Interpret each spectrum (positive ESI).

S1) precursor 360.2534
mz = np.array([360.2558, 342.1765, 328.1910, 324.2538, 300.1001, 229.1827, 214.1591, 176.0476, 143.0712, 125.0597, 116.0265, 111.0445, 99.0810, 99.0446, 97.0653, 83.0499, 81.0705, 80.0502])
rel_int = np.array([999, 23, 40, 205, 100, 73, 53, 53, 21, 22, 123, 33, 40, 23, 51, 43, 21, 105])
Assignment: Tentative composition C22H34NO3+. This scan alone may not settle the call. Observed at 374 s.
Peak assignments: 80.0502 = C5H6N+; 81.0705 = C6H9+; 83.0499 = C5H7O+; 97.0653 = C6H9O+; 99.0446 = C5H7O2+; 99.0810 = C6H11O+; 111.0445 = C6H7O2+; 125.0597 = C7H9O2+; 143.0712 = C7H11O3+; 176.0476 = C10H8O3+•; 214.1591 = C15H20N+; 229.1827 = C16H23N+•; 360.2558 = precursor

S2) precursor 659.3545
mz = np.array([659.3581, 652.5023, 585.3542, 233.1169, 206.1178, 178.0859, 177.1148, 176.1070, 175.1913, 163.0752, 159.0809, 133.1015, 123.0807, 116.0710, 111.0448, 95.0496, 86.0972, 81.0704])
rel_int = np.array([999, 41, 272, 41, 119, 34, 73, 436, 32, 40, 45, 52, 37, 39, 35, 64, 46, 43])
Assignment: Fragments with one fitting formula: 123.0807 C8H11O+, 116.0710 C5H10NO2+, 111.0448 C6H7O2+, 95.0496 C6H7O+, 81.0704 C6H9+. Formula: undetermined. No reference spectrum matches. Observed at 368 s.

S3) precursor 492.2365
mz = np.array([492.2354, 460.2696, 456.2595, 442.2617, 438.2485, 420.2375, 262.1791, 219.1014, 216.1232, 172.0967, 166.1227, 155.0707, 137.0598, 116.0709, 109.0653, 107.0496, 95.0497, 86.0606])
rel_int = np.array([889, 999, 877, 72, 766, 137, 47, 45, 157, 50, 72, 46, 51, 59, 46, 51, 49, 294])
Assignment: Fragments with one fitting formula: 166.1227 C10H16NO+, 116.0709 C5H10NO2+, 107.0496 C7H7O+, 86.0606 C4H8NO+. Formula: undetermined. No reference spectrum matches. Observed at 362 s.

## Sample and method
Source given for the study: environmental samples
Mass spectrometer: Q Exactive
Extract: solid-phase extraction, PPL cartridge
Material: seawater dissolved organic matter
Setting: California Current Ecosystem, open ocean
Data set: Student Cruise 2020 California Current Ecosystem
